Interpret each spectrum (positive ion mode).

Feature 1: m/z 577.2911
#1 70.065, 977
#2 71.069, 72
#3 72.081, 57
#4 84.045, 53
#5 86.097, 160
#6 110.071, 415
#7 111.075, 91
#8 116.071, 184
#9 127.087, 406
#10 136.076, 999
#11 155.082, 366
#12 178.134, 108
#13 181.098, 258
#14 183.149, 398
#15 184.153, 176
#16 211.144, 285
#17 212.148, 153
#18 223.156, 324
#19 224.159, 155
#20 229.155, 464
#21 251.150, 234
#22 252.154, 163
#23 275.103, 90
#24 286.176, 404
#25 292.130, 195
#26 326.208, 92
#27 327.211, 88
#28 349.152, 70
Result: Small ions: 155.082 C7H11N2O2+, 136.076 C8H10NO+, 127.087 C6H11N2O+, 116.071 C5H10NO2+, 110.071 C5H8N3+, 86.097 C5H12N+, 84.045 C4H6NO+, 72.081 C4H10N+, 70.065 C4H8N+. Commonly read as 136.076 (tyrosine immonium), 110.071 (histidine immonium), 86.097 (leucine or isoleucine immonium), though other structures fit. tR 224 s.

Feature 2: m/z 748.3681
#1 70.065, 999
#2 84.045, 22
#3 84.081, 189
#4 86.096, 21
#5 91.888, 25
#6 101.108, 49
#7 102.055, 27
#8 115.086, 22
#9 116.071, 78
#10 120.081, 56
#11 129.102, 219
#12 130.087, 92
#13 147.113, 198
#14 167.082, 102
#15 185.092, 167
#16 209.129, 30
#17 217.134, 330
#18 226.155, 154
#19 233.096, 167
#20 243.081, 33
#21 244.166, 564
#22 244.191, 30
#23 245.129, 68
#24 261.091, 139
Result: Likely CSCCC(NC(=O)C(N)CCC(=O)O)C(=O)N1CCCC1C(=O)NC(Cc1ccccc1)C(=O)N1CCCC1C(=O)NC(CCCCN)C(=O)O or a close isomer (C35H53N7O9S, [M+H]+). (p = 0.78). tR 227 s.
Chance of each structure for C35H53N7O9S [M+H]+: CSCCC(NC(=O)C(N)CCC(=O)O)C(=O)N1CCCC1C(=O)NC(Cc1ccccc1)C(=O)N1CCCC1C(=O)NC(CCCCN)C(=O)O 0.78; other 0.22
Annotated peaks: 245.129: C14H17N2O2+; 244.166: C11H22N3O3+; 226.155: C11H20N3O2+; 217.134: C13H17N2O+; 185.092: C8H13N2O3+; 167.082: C8H11N2O2+; 147.113: C6H15N2O2+; 130.087: C6H12NO2+; 129.102: C6H13N2O+; 120.081: C8H10N+; 116.071: C5H10NO2+; 101.108: C5H13N2+; 84.081: C5H10N+; 70.065: C4H8N+

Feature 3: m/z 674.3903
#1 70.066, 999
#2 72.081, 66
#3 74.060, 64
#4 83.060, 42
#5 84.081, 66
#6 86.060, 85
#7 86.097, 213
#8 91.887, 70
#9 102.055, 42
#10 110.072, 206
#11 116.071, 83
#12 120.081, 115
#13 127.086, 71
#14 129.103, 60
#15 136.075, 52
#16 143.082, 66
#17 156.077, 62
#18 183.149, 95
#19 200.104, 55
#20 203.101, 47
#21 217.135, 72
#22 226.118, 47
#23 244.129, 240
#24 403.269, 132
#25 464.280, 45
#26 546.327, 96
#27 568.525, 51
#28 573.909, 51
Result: Tentatively CCC(C)C(NC(=O)C(CC(C)C)NC(=O)C1CCCN1C(=O)C(Cc1ccccc1)NC(=O)C(N)CC(N)=O)C(=O)NC(C)C(=O)O or a related isomer (C33H51N7O8, [M+H]+). Class: Polypeptides. (p = 0.52). tR 227 s.
Annotated peaks: 403.269: C21H39O7+; 244.129: C10H18N3O4+; 226.118: C10H16N3O3+; 200.104: C8H14N3O3+; 183.149: C10H19N2O+; 156.077: C6H10N3O2+; 143.082: C6H11N2O2+; 136.075: C8H10NO+; 129.103: C6H13N2O+; 127.086: C6H11N2O+; 120.081: C8H10N+; 116.071: C5H10NO2+; 110.072: C5H8N3+; 102.055: C4H8NO2+; 86.097: C5H12N+; 86.060: C4H8NO+; 84.081: C5H10N+; 83.060: C4H7N2+; 74.060: C3H8NO+; 72.081: C4H10N+; 70.066: C4H8N+

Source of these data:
Organism: Bacteroides thetaiotaomicron
Acquired on: Q Exactive
Study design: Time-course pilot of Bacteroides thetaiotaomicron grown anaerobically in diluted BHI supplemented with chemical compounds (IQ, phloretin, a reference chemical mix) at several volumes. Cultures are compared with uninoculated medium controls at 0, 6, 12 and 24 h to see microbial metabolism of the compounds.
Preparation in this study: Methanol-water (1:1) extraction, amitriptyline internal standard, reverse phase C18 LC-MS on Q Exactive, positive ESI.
Time: 6 h
Method: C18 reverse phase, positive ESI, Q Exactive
Dose: 50 uL
Extract: methanol-water (1:1)
Treatment: none (BHI only)
Medium: diluted BHI
Strain: VPI-5482
Material: culture supernatant
Setting: anaerobic
Data set: Bacteroides thetaiotaomicron
Accession: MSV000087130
